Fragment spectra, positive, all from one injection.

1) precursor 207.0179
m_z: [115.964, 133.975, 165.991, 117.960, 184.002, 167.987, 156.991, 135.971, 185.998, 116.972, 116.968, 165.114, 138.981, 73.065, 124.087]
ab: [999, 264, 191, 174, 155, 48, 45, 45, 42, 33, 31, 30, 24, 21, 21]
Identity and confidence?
Likely inorganic or metal-containing ion. Confidence 0.80. Elutes at 8.3 min.

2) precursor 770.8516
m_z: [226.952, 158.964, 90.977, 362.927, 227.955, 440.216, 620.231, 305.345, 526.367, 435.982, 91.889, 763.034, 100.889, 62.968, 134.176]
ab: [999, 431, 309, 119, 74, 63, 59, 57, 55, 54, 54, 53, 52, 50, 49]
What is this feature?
Likely salt cluster ion: C11H11O22Na12+. This scan alone may not settle the call. Confidence 0.83. Elutes at 8.3 min.

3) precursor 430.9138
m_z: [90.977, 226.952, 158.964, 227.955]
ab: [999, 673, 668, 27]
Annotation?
Likely salt cluster ion: C6H6O12Na7+. Confidence 0.84. Elutes at 8.2 min.

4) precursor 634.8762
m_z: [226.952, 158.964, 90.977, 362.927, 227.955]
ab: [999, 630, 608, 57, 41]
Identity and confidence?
Likely inorganic or metal-containing ion. Confidence 0.80. Elutes at 8.3 min.

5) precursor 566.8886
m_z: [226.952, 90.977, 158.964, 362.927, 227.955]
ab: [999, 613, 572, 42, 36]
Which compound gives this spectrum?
Likely inorganic or metal-containing ion. Confidence 0.80. Elutes at 8.2 min.

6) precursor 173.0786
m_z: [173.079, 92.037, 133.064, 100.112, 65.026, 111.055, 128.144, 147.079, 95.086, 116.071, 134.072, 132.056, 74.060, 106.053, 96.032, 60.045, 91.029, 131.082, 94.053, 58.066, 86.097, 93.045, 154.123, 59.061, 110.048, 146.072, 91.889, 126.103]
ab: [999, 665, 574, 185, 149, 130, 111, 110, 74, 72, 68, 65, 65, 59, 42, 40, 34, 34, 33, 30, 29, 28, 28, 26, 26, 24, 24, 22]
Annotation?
Tentative composition C6H14NaO4+. This ion alone may not settle the call. Some main peaks are unassigned, so the spectrum may be mixed. Elutes at 8.2 min.

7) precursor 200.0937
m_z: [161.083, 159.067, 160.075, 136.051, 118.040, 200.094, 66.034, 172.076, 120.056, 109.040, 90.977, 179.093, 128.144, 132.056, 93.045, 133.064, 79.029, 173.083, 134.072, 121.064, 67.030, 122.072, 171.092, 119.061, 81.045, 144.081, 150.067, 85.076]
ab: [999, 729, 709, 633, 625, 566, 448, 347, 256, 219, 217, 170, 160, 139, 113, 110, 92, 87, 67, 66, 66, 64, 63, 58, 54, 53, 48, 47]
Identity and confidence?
Tentative composition C10H10N5+. This spectrum alone may not be enough to confirm it. Confidence 0.80. Elutes at 8.2 min.
Peaks: 66.034 = C4H4N+; 67.030 = C3H3N2+; 79.029 = C4H3N2+; 81.045 = C4H5N2+; 93.045 = C5H5N2+; 118.040 = C6H4N3+ loss of C4H6N2; 119.061 = C7H7N2+ loss of C3H3N3; 120.056 = C6H6N3+ loss of C4H4N2; 122.072 = C6H8N3+ loss of C4H2N2; 132.056 = C7H6N3+ loss of C3H4N2; 133.064 = C7H7N3+•; 134.072 = C7H8N3+ loss of C3H2N2; 159.067 = C8H7N4+ loss of C2H3N; 160.075 = C8H8N4+•; 161.083 = C8H9N4+ loss of C2HN; 173.083 = C9H9N4+ loss of HCN; 200.094 = C10H10N5+ (precursor)

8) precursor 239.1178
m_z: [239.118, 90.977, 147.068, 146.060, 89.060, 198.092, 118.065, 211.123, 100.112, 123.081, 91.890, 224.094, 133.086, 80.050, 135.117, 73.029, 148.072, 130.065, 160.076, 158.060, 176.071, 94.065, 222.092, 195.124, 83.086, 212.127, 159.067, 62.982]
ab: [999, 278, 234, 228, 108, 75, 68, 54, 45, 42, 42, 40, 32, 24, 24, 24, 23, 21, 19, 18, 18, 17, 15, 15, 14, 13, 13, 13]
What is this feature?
Ion C15H15N2O+, likely [M+H]+ of C15H14N2O; structure open. This scan alone may not settle the call. Confidence 0.86. Elutes at 8.3 min.
Possible structures for C15H14N2O [M+H]+ (probability): 1-methyl-3-(pyridin-4-ylmethyl)-3H-indol-2-one, CN1C(=O)C(Cc2ccncc2)c2ccccc21, p=0.09; 1-methyl-3-(pyridin-3-ylmethyl)-3H-indol-2-one, CN1C(=O)C(Cc2cccnc2)c2ccccc21, p=0.03; other, p=0.88
Peaks: 80.050 = C5H6N+; 94.065 = C6H8N+; 118.065 = C8H8N+; 123.081 = C8H11O+; 130.065 = C9H8N+; 146.060 = C9H8NO+ loss of C6H7N; 147.068 = C9H9NO+•; 158.060 = C10H8NO+ loss of C5H7N; 160.076 = C10H10NO+ loss of C5H5N; 198.092 = C13H12NO+ loss of C2H3N; 211.123 = C14H15N2+ loss of CO; 222.092 = C15H12NO+ loss of NH3; 224.094 = C14H12N2O+•; 239.118 = C15H15N2O+ (precursor)

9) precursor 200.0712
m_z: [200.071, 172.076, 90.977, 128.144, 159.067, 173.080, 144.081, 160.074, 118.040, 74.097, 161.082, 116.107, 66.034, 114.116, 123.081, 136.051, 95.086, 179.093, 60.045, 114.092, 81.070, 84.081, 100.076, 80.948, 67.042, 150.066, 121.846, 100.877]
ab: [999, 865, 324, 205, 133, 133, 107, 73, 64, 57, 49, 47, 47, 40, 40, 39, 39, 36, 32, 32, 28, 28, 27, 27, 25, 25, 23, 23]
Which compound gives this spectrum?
Tentative composition C12H10NO2+. This spectrum alone may not be enough to confirm it. Confidence 0.57. Elutes at 8.3 min.
Peaks: 66.034 = C4H4N+; 144.081 = C10H10N+ loss of C2O2; 172.076 = C11H10NO+ loss of CO; 200.071 = C12H10NO2+ (precursor)

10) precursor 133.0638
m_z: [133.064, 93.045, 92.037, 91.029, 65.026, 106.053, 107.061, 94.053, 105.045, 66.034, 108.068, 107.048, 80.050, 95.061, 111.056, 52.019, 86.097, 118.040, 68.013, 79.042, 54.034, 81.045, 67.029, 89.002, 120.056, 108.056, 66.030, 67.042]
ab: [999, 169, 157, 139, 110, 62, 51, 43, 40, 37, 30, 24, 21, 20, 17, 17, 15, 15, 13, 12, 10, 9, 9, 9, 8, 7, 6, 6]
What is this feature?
Precursor loses HCN to 106.053. Small ions: 118.040 C6H4N3+, 105.045 C6H5N2+, 93.045 C5H5N2+, 91.029 C5H3N2+, 86.097 C5H12N+, 67.029 C3H3N2+, 66.034 C4H4N+. Elutes at 8.2 min.

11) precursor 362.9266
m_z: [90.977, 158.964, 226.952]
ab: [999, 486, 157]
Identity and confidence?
Likely salt cluster ion: C5H5O10Na6+. Confidence 0.94. Elutes at 8.2 min.

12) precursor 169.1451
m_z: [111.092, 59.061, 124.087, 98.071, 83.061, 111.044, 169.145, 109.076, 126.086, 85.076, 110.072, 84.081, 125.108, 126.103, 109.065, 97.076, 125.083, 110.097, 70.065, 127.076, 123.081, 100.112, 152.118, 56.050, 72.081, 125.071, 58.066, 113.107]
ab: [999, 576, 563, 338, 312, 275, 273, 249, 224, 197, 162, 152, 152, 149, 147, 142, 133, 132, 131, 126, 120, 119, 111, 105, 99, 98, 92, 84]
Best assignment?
Ion C8H17N4+, likely [M+H]+ of C8H16N4; structure open. Confidence 0.81. Elutes at 8.2 min.
Peaks: 56.050 = C3H6N+; 58.066 = C3H8N+; 59.061 = C2H7N2+; 70.065 = C4H8N+ loss of C4H9N3; 72.081 = C4H10N+ loss of C4H7N3; 83.061 = C4H7N2+ loss of C4H10N2; 84.081 = C5H10N+ loss of C3H7N3; 85.076 = C4H9N2+ loss of C4H8N2; 97.076 = C5H9N2+ loss of C3H8N2; 98.071 = C4H8N3+ loss of C4H9N; 100.112 = C6H14N+ loss of C2H3N3; 109.076 = C6H9N2+ loss of C2H8N2; 110.072 = C5H8N3+ loss of C3H9N; 110.097 = C7H12N+ loss of CH5N3; 111.092 = C6H11N2+ loss of C2H6N2; 113.107 = C6H13N2+ loss of C2H4N2; 124.087 = C6H10N3+ loss of C2H7N; 125.083 = C5H9N4+ loss of C3H8; 125.108 = C7H13N2+ loss of CH4N2; 126.103 = C6H12N3+ loss of C2H5N; 152.118 = C8H14N3+ loss of NH3; 169.145 = C8H17N4+ (precursor)

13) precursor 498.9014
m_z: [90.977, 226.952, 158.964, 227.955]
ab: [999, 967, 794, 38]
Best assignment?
Likely salt cluster ion: C7H3O10F6Na6+. Confidence 0.96. Elutes at 8.2 min.

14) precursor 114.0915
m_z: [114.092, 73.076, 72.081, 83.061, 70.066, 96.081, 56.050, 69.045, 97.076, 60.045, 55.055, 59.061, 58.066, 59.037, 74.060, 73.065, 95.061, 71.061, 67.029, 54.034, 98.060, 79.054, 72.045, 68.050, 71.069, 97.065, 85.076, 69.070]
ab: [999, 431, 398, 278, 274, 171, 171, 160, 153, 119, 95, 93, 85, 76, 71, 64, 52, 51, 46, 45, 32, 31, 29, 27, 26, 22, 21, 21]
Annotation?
Ion C6H12NO+, likely [M+H]+ of C6H11NO; structure open. Confidence 0.76. Elutes at 8.2 min.
Peaks: 54.034 = C3H4N+ loss of C3H8O; 55.055 = C4H7+ loss of C2H5NO; 56.050 = C3H6N+ loss of C3H6O; 58.066 = C3H8N+ loss of C3H4O; 60.045 = C2H6NO+ loss of C4H6; 68.050 = C4H6N+ loss of C2H6O; 69.070 = C5H9+ loss of CH3NO; 70.066 = C4H8N+ loss of C2H4O; 72.045 = C3H6NO+ loss of C3H6; 72.081 = C4H10N+ loss of C2H2O; 73.065 = C4H9O+ loss of C2H3N; 74.060 = C3H8NO+ loss of C3H4; 79.054 = C6H7+ loss of H2O + NH3; 96.081 = C6H10N+ loss of H2O; 97.065 = C6H9O+ loss of NH3; 98.060 = C5H8NO+ loss of CH4; 114.092 = C6H12NO+ (precursor)

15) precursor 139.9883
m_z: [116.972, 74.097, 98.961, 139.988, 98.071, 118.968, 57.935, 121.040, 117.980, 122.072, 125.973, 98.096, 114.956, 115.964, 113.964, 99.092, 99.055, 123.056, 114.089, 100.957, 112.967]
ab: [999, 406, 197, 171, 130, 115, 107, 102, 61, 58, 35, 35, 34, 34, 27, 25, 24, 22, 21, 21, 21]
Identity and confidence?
Likely inorganic or metal-containing ion. Confidence 0.80. Elutes at 8.3 min.

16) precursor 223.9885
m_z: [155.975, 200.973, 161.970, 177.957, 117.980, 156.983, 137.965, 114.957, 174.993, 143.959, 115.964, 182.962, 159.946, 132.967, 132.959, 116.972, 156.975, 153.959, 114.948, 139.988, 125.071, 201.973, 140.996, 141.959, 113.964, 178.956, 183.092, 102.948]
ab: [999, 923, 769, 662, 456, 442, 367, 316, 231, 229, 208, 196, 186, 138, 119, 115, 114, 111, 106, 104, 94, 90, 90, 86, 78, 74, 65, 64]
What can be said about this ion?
Likely inorganic or metal-containing ion. Confidence 0.80. Elutes at 8.3 min.

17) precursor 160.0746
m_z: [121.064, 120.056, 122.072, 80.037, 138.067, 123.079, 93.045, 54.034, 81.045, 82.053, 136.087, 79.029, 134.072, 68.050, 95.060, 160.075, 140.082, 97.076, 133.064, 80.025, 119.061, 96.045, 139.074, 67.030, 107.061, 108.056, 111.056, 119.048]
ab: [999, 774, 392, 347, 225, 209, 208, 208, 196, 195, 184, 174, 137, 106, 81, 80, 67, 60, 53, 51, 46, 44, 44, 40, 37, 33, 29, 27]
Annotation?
Small ions: 120.056 C6H6N3+, 97.076 C5H9N2+, 93.045 C5H5N2+, 68.050 C4H6N+, 54.034 C3H4N+. Elutes at 8.2 min.

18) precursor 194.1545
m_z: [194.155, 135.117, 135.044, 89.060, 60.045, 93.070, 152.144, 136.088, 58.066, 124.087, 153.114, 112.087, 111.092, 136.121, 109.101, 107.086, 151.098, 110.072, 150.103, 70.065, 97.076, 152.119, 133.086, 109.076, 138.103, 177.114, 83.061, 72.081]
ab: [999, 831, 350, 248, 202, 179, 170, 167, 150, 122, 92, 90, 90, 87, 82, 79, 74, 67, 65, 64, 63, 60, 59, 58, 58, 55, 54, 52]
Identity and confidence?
Ion C12H20NO+, likely [M+H]+ of C12H19NO; structure open. This scan alone may not settle the call. Confidence 0.79. Elutes at 8.2 min.
Peaks: 58.066 = C3H8N+; 60.045 = C2H6NO+; 70.065 = C4H8N+; 72.081 = C4H10N+; 93.070 = C7H9+; 107.086 = C8H11+ loss of C4H9NO; 109.101 = C8H13+ loss of C4H7NO; 135.117 = C10H15+ loss of C2H5NO; 152.144 = C10H18N+ loss of C2H2O; 194.155 = C12H20NO+ (precursor)

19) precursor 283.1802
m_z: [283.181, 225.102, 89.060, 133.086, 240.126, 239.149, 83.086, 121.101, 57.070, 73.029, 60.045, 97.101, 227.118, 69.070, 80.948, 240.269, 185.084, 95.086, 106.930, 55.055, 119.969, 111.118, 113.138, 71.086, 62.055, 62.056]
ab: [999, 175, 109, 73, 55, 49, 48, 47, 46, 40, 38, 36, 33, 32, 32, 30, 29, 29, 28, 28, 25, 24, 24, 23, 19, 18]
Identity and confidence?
Tentative composition C18H23N2O+. This scan alone may not settle the call. Confidence 0.69. Elutes at 8.2 min.
Peaks: 55.055 = C4H7+; 57.070 = C4H9+; 60.045 = C2H6NO+; 69.070 = C5H9+; 71.086 = C5H11+; 83.086 = C6H11+; 95.086 = C7H11+; 97.101 = C7H13+; 111.118 = C8H15+; 121.101 = C9H13+; 185.084 = C12H11NO+•; 225.102 = C14H13N2O+ loss of C4H10; 227.118 = C14H15N2O+ loss of C4H8; 240.126 = C15H16N2O+•; 283.181 = C18H23N2O+ (precursor)

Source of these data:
Species: Homo sapiens
Instrument: Q Exactive
Preparation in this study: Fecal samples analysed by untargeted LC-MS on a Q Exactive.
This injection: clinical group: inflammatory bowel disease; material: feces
Dataset: IBD Stool Samples Metabolomics
Keywords: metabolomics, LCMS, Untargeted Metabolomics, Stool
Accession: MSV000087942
